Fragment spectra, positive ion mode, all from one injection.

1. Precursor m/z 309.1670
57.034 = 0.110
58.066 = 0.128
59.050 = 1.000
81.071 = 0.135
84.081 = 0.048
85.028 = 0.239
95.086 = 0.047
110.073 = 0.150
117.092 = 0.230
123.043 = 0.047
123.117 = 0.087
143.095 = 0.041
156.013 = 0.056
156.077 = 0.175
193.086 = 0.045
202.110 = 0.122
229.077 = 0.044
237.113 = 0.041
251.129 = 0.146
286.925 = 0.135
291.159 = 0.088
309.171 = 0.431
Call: Ion formula probably C15H26NaO5+. This spectrum alone may not be enough to confirm it. Retention 2.8 min.
Assigned peaks: 57.034 = C3H5O+ | 59.050 = C3H7O+ | 81.071 = C6H9+ | 85.028 = C4H5O2+ | 95.086 = C7H11+ | 123.117 = C9H15+ (C6H11NaO5 lost)

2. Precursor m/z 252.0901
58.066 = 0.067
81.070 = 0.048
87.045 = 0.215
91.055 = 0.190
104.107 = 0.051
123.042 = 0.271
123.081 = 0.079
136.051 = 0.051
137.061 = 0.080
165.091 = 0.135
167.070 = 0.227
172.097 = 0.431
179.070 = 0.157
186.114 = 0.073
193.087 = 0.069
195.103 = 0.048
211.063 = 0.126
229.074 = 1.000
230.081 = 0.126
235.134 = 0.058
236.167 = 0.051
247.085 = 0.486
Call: Low-mass fragments fit 123.081 C8H11O+, 104.107 C5H14NO+, 91.055 C7H7+, 87.045 C4H7O2+, 58.066 C3H8N+. Retention 2.9 min.

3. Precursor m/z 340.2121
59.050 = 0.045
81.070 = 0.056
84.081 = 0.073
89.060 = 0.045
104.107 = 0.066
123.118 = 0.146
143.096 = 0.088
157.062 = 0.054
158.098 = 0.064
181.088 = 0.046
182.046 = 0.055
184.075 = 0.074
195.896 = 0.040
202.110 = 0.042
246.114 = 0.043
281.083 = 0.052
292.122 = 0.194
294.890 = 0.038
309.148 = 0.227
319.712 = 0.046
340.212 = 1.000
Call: Low-mass fragments fit 104.107 C5H14NO+, 89.060 C4H9O2+, 84.081 C5H10N+, 81.070 C6H9+, 59.050 C3H7O+. Retention 2.9 min.

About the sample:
Species: Homo sapiens
Acquired on: Q Exactive
Preparation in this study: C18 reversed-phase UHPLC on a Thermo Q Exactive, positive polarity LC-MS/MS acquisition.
Material: blood plasma
Method: C18 RP-UHPLC, positive mode, Q Exactive
Dataset: ONR HumanStudy
